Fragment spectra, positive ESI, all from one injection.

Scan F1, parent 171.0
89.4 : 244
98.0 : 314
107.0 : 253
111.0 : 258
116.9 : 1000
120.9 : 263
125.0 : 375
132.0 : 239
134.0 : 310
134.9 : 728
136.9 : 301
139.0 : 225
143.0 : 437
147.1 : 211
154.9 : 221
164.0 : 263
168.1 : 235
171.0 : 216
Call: Likely inorganic or metal-containing ion. This scan alone may not settle the call. Confidence 0.75. RT = 3.5 min

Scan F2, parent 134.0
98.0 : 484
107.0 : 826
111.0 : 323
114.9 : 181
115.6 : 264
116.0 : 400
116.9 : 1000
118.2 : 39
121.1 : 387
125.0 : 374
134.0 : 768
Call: Likely inorganic or metal-containing ion. This scan alone may not settle the call. Confidence 0.63. RT = 3.8 min

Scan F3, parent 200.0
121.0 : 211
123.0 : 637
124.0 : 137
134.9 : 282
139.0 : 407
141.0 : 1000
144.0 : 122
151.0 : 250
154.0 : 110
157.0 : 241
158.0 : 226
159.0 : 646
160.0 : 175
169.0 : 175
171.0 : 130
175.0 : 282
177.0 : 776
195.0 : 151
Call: Likely inorganic or metal-containing ion. This scan alone may not settle the call. Confidence 0.66. RT = 3.8 min

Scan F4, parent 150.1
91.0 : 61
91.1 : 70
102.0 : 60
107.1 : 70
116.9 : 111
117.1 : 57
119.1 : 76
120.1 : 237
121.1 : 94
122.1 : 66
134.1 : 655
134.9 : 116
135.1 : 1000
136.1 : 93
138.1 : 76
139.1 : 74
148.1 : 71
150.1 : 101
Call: Best ion formula, uncertain: C10H16N+. This scan alone may not settle the call. Confidence 0.86. RT = 3.9 min

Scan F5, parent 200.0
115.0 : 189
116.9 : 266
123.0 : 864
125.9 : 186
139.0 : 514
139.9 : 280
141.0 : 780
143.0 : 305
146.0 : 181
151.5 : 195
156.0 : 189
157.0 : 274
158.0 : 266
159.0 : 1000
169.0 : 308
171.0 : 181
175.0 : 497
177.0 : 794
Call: Likely inorganic or metal-containing ion. This scan alone may not settle the call. Confidence 0.78. RT = 4.4 min

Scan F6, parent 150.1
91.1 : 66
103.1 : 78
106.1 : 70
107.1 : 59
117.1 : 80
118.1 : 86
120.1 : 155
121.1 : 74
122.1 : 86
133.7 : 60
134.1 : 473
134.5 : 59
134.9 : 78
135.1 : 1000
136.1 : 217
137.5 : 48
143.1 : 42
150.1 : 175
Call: The ion is C10H16N+. This scan alone may not settle the call. Confidence 0.93. RT = 4.4 min

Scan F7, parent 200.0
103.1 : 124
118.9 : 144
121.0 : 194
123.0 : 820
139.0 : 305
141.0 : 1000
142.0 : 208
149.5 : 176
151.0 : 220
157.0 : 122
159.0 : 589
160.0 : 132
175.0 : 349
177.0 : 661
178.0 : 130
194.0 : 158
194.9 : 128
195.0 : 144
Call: Likely inorganic or metal-containing ion. This scan alone may not settle the call. Confidence 0.78. RT = 4.9 min

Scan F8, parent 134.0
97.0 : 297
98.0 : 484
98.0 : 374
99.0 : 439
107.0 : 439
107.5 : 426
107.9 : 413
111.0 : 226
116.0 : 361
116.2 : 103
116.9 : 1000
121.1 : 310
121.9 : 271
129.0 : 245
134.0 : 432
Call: Likely inorganic or metal-containing ion. This scan alone may not settle the call. Confidence 0.61. RT = 4.9 min

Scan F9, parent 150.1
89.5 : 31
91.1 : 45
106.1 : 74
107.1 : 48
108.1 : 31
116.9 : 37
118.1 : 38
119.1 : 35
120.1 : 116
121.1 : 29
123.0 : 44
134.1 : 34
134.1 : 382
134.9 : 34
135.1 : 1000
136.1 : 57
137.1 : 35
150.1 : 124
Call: Best ion formula, uncertain: C10H16N+. This scan alone may not settle the call. RT = 5.0 min

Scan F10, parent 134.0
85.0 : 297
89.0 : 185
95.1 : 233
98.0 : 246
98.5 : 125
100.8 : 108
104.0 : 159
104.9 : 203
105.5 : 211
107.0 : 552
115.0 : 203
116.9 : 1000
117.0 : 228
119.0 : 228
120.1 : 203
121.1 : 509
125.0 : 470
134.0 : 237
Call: Likely inorganic or metal-containing ion. This scan alone may not settle the call. Confidence 0.64. RT = 5.5 min

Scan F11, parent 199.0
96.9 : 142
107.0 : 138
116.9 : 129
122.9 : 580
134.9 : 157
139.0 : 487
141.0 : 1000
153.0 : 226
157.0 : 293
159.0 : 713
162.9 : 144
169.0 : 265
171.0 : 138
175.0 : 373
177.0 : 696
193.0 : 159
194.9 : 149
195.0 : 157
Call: Likely inorganic or metal-containing ion. This scan alone may not settle the call. Confidence 0.78. RT = 5.5 min

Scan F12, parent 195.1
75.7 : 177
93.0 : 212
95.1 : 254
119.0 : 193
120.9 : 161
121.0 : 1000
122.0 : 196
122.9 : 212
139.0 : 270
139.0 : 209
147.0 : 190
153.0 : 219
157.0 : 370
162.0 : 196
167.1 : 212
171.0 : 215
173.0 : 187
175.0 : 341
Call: Best ion formula, uncertain: C11H15O3+. This scan alone may not settle the call. RT = 5.6 min

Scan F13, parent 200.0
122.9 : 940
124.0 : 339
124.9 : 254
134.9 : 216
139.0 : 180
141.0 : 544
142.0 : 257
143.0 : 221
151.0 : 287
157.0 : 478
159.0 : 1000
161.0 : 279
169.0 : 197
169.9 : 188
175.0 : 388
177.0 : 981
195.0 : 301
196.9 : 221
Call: Likely inorganic or metal-containing ion. This scan alone may not settle the call. Confidence 0.78. RT = 5.8 min

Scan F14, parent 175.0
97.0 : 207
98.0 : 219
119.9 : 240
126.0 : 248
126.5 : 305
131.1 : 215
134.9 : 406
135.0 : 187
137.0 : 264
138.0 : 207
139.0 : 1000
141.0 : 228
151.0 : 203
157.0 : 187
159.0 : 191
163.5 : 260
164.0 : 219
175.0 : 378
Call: Best ion formula, uncertain: C2H7O5S2+. This scan alone may not settle the call. RT = 5.9 min

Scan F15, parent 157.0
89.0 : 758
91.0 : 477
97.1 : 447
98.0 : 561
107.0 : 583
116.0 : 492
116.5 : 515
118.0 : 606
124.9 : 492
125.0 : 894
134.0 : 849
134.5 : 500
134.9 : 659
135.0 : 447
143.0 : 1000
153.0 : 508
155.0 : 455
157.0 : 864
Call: Best ion formula, uncertain: C2H5O4S2+. This ion alone may not settle the call. RT = 6.0 min

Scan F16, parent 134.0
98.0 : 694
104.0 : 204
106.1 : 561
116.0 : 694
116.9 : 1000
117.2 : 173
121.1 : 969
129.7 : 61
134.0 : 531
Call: Likely inorganic or metal-containing ion. This scan alone may not settle the call. Confidence 0.52. RT = 6.0 min

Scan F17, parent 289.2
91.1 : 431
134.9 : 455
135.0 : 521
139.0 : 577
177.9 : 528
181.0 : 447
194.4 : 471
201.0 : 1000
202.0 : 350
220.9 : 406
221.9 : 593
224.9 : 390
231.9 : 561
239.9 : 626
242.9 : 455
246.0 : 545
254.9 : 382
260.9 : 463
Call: Best ion formula, uncertain: C12H27NaO4P+. This ion alone may not settle the call. RT = 6.1 min

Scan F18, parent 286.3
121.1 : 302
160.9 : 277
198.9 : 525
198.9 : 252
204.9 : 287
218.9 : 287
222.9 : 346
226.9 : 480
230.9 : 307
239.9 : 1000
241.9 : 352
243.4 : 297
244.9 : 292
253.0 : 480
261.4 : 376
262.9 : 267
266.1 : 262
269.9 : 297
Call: Best ion formula, uncertain: C18H40NO+. This scan alone may not settle the call. RT = 6.4 min

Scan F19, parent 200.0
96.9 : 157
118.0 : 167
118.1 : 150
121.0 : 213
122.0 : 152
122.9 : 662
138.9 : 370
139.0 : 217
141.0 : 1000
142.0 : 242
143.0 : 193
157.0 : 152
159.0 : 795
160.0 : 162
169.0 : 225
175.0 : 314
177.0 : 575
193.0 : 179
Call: Likely inorganic or metal-containing ion. This scan alone may not settle the call. Confidence 0.69. RT = 6.4 min

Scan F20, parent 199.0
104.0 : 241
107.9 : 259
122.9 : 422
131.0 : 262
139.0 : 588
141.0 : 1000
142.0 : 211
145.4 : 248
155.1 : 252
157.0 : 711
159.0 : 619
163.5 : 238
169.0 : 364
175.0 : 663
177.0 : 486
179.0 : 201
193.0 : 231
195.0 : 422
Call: Likely inorganic or metal-containing ion. This scan alone may not settle the call. Confidence 0.77. RT = 6.6 min

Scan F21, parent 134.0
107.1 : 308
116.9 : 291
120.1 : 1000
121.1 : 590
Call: Likely inorganic or metal-containing ion. This scan alone may not settle the call. Confidence 0.71. RT = 6.8 min

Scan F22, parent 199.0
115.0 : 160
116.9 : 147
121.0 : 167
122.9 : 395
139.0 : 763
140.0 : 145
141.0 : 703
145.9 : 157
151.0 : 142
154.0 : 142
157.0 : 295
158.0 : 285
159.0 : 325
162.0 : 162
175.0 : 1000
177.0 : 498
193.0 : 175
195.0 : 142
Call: Likely inorganic or metal-containing ion. This scan alone may not settle the call. Confidence 0.64. RT = 7.0 min

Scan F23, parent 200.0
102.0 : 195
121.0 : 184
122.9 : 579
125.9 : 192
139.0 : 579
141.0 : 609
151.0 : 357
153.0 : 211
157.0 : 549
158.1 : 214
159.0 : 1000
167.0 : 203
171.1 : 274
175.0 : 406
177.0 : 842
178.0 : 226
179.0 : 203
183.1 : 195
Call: Likely inorganic or metal-containing ion. This scan alone may not settle the call. Confidence 0.69. RT = 7.1 min

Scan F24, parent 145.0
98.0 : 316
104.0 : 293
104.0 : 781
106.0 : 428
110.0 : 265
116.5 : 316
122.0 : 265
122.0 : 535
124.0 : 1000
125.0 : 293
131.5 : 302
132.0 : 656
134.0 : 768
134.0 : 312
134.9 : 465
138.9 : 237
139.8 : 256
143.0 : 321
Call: Likely inorganic or metal-containing ion. This scan alone may not settle the call. Confidence 0.53. RT = 7.2 min

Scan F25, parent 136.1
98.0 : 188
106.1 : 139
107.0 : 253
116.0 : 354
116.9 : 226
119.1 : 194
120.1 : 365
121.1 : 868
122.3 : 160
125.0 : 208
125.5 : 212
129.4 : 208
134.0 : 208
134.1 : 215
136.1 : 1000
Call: The ion is C9H14N+. This scan alone may not settle the call. RT = 7.2 min

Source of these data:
Acquired on: maXis
Run details: run type: blank
Title: CF sinusitis samples
Accession: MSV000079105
